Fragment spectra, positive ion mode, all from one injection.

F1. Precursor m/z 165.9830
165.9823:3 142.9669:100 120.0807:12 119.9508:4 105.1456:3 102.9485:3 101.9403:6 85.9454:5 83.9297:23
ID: Reads as inorganic or metal-containing ion. Confidence 0.80. Elutes at 65 s.

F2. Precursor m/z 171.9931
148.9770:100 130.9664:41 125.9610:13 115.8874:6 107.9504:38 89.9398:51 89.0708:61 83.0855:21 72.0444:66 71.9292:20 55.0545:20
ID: Reads as inorganic or metal-containing ion. Confidence 0.80. Elutes at 66 s.

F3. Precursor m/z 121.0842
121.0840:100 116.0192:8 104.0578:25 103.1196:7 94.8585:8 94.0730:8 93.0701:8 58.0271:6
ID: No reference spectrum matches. No formula scored well. Mass differences fit NH3 to 104.0578, HCN to 94.0730. Elutes at 85 s.

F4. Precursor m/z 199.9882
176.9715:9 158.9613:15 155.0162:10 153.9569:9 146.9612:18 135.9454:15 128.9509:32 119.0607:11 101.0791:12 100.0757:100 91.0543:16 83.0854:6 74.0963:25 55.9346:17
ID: Reads as inorganic or metal-containing ion. This scan alone may not settle the call. Confidence 0.78. Elutes at 108 s.

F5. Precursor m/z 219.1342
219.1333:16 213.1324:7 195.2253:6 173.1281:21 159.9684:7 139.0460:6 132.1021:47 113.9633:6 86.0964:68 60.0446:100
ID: Tentatively Serylleucine, CC(C)CC(NC(=O)C(N)CO)C(=O)O or a related isomer (C9H18N2O4, [M+H]+). Confidence 0.64. Elutes at 113 s.
Peaks:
- 219.1333 = C9H19N2O4+ precursor
- 173.1281 = C8H17N2O2+ (CH2O2 lost)
- 132.1021 = C6H14NO2+ (C3H5NO2 lost)
- 86.0964 = C5H12N+
- 60.0446 = C2H6NO+
Candidates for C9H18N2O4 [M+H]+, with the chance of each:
- 0.64 Serylleucine, CC(C)CC(NC(=O)C(N)CO)C(=O)O
- 0.05 Ser-Ile, CCC(C)C(NC(=O)C(N)CO)C(=O)O
- 0.31 other

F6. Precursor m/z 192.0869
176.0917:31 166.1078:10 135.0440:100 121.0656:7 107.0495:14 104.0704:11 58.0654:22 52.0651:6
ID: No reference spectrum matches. No formula scored well. Fragments with one fitting formula: 104.0704 C4H10NO2+, 58.0654 C3H8N+. Elutes at 133 s.

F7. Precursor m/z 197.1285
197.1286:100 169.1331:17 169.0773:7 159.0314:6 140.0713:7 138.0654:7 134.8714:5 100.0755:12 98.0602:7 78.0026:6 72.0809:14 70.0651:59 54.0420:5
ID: C10H17N2O2+; most likely C10H16N2O2 as [M+H]+. No structure assigned. Likely class: Carboxylic acids and derivatives. Confidence 0.82. Elutes at 210 s.
Peaks:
- 197.1286 = C10H17N2O2+ precursor
- 169.1331 = C9H17N2O+ (CO lost)
- 140.0713 = C7H10NO2+ (C3H7N lost)
- 100.0755 = C5H10NO+ (C5H7NO lost)
- 98.0602 = C5H8NO+ (C5H9NO lost)
- 72.0809 = C4H10N+
- 70.0651 = C4H8N+

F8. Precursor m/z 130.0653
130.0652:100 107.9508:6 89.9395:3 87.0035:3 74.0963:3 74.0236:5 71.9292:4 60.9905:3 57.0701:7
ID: Tentative composition C9H8N+. Possibly formed in the source. Elutes at 273 s.

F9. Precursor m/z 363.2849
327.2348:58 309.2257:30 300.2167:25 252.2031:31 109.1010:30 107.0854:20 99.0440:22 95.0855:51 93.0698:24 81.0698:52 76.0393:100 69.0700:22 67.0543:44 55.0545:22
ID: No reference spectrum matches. No formula scored well. Fragments with one fitting formula: 109.1010 C8H13+, 107.0854 C8H11+, 99.0440 C5H7O2+, 95.0855 C7H11+, 93.0698 C7H9+, 81.0698 C6H9+, 76.0393 C2H6NO2+, 69.0700 C5H9+, 67.0543 C5H7+, 55.0545 C4H7+. Elutes at 278 s.

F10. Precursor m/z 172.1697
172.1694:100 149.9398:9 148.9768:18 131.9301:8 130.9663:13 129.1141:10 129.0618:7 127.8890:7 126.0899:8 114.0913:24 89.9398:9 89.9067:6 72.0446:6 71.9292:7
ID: Tentative composition C10H22NO+. Elutes at 338 s.

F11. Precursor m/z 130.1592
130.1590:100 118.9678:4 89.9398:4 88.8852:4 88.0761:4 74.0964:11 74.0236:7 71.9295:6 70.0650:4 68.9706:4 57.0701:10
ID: The ion is C8H20N+. Elutes at 340 s.

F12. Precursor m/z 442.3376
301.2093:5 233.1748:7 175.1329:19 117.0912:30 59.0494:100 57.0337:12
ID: [M+NH4]+ of C21H44O8, probably PPG (7), CC(O)COC(C)COC(C)COC(C)COC(C)COC(C)COC(C)CO. Likely class: Organooxygen compounds. Confidence 0.85. Elutes at 347 s.
Peaks:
- 233.1748 = C12H25O4+
- 175.1329 = C9H19O3+
- 117.0912 = C6H13O2+
- 59.0494 = C3H7O+
- 57.0337 = C3H5O+
Candidates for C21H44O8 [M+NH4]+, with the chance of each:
- 0.85 PPG (7), CC(O)COC(C)COC(C)COC(C)COC(C)COC(C)COC(C)CO
- 0.03 CC(O)COCC(C)OCC(C)OCC(C)OCC(C)OCC(C)OCC(C)O
- 0.12 other

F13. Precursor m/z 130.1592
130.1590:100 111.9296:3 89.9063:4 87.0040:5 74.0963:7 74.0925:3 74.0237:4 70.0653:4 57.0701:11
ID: The ion is C8H20N+. Elutes at 361 s.

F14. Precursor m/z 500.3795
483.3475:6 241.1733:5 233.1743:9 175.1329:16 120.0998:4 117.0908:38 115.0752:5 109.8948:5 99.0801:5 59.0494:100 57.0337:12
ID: [M+NH4]+ of C24H50O9, probably PPG (8), CC(O)COC(C)COC(C)COC(C)COC(C)COC(C)COC(C)COC(C)CO. Confidence 0.72. Elutes at 365 s.
Peaks:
- 233.1743 = C12H25O4+
- 175.1329 = C9H19O3+
- 117.0908 = C6H13O2+
- 115.0752 = C6H11O2+
- 99.0801 = C6H11O+
- 59.0494 = C3H7O+
- 57.0337 = C3H5O+
Candidates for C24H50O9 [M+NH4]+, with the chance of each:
- 0.72 PPG (8), CC(O)COC(C)COC(C)COC(C)COC(C)COC(C)COC(C)COC(C)CO
- 0.06 CC(O)COC(C)COC(C)COC(C)COCC(C)OCC(C)OCC(C)OCC(C)O
- 0.22 other

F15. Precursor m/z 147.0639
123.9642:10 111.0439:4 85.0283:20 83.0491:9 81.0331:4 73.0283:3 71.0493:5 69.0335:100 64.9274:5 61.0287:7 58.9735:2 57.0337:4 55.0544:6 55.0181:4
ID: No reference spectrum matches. No formula scored well. Fragments with one fitting formula: 85.0283 C4H5O2+, 83.0491 C5H7O+, 71.0493 C4H7O+, 69.0335 C4H5O+, 61.0287 C2H5O2+, 55.0544 C4H7+. Elutes at 374 s.

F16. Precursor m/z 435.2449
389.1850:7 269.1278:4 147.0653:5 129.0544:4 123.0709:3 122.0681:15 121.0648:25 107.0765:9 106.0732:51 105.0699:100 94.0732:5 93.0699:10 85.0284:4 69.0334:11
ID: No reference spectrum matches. Formula candidates: C18H35N4O8+ (score 0.15, explains 75%). Fragments with one fitting formula: 121.0648 C8H9O+, 105.0699 C8H9+, 93.0699 C7H9+, 69.0334 C4H5O+. Elutes at 374 s.

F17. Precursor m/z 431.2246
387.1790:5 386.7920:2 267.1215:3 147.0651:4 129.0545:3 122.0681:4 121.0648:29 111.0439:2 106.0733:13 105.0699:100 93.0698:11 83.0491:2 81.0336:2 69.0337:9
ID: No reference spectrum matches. No formula scored well. Fragments with one fitting formula: 121.0648 C8H9O+, 105.0699 C8H9+, 93.0698 C7H9+, 69.0337 C4H5O+. Elutes at 374 s.

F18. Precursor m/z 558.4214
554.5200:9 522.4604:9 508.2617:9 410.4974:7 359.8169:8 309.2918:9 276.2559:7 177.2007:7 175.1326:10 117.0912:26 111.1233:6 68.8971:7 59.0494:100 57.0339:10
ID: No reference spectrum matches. No formula scored well. Fragments with one fitting formula: 117.0912 C6H13O2+, 59.0494 C3H7O+, 57.0339 C3H5O+. Elutes at 387 s.

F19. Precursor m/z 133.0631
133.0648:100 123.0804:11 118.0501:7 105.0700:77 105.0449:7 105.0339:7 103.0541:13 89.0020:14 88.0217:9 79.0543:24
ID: C9H9O+; most likely C9H8O as [M+H]+. No structure assigned. Confidence 0.87. Elutes at 399 s.
Peaks:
- 133.0648 = C9H9O+ precursor
- 105.0700 = C8H9+ (CO lost)
- 105.0339 = C7H5O+ (C2H4 lost)
- 103.0541 = C8H7+ (CH2O lost)
- 79.0543 = C6H7+ (C3H2O lost)

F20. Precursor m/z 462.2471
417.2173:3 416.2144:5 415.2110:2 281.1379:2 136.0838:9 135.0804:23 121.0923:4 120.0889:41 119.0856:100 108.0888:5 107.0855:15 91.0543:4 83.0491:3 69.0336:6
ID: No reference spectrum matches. No formula scored well. Fragments with one fitting formula: 135.0804 C9H11O+, 119.0856 C9H11+, 107.0855 C8H11+, 69.0336 C4H5O+. Elutes at 399 s.

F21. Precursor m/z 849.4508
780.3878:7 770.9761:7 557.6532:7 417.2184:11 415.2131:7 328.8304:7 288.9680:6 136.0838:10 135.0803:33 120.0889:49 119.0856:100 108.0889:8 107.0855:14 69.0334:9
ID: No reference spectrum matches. No formula scored well. Fragments with one fitting formula: 135.0803 C9H11O+, 119.0856 C9H11+, 107.0855 C8H11+, 69.0334 C4H5O+. Elutes at 399 s.

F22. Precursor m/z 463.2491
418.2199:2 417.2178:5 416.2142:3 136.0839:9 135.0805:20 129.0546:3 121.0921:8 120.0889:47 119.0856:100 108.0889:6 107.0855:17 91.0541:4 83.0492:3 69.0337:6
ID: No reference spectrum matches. No formula scored well. Fragments with one fitting formula: 135.0805 C9H11O+, 119.0856 C9H11+, 107.0855 C8H11+, 69.0337 C4H5O+. Elutes at 400 s.

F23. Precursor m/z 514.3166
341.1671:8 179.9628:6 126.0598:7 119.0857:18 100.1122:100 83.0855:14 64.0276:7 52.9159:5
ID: Tentative composition C30H44NO6+. Confidence 0.81. Elutes at 400 s.
Peaks:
- 119.0857 = C9H11+
- 100.1122 = C6H14N+
- 83.0855 = C6H11+

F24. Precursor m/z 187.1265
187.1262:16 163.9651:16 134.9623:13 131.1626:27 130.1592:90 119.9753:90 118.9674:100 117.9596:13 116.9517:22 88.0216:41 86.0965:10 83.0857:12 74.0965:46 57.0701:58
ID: Tentative composition C9H19N2S+. The call may need more than this one scan. Elutes at 406 s.

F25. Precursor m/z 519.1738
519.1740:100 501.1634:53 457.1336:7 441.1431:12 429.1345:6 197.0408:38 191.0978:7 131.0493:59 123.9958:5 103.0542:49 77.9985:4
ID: [M+H]+ of C26H25F3N2O6, probably Tezacaftor metabolite M1, CC1(C)c2cc3cc(NC(=O)C4(c5ccc6c(c5)OC(F)(F)O6)CC4)c(F)cc3n2CC(CO)OC1O. Confidence 0.86. Elutes at 410 s.
Peaks:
- 519.1740 = C26H26F3N2O6+ precursor
- 501.1634 = C26H24F3N2O5+ (H2O lost)
- 457.1336 = C24H21F2NO6+•
- 441.1431 = C24H20F3N2O3+ (C2H6O3 lost)
- 197.0408 = C10H7F2O2+ (*C1(c2ccc3c(c2)OC(F)(F)O3)CC1)
- 191.0978 = C11H12FN2+
- 131.0493 = C9H7O+
- 103.0542 = C8H7+
- 77.9985 = CHFNO2+
Candidates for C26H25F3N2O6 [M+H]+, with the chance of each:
- 0.86 Tezacaftor metabolite M1, CC1(C)c2cc3cc(NC(=O)C4(c5ccc6c(c5)OC(F)(F)O6)CC4)c(F)cc3n2CC(CO)OC1O
- 0.14 other

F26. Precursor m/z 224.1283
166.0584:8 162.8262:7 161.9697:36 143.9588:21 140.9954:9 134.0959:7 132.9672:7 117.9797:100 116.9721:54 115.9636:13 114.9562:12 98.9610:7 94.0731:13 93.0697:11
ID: Reads as inorganic or metal-containing ion. Confidence 0.80. Elutes at 429 s.

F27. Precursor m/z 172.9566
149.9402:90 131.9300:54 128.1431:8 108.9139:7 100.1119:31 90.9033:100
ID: Reads as inorganic or metal-containing ion. Confidence 0.80. Elutes at 429 s.

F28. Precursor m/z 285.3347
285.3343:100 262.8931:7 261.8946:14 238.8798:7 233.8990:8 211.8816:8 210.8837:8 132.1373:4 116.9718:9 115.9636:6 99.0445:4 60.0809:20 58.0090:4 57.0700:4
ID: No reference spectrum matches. No formula scored well. Fragments with one fitting formula: 60.0809 C3H10N+, 57.0700 C4H9+. Elutes at 429 s.

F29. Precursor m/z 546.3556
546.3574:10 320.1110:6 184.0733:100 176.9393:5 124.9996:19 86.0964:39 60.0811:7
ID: C28H53NO7P+; most likely C28H52NO7P as [M+H]+. No structure assigned. Likely class: Glycerophospholipids. Confidence 0.75. Elutes at 447 s.
Peaks:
- 546.3574 = C28H53NO7P+ precursor
- 184.0733 = C5H15NO4P+
- 124.9996 = C2H6O4P+
- 86.0964 = C5H12N+
- 60.0811 = C3H10N+

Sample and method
Organism: Homo sapiens
Mass spectrometer: Q Exactive
This injection: treatment: after Trikafta; clinical group: cystic fibrosis
Dataset: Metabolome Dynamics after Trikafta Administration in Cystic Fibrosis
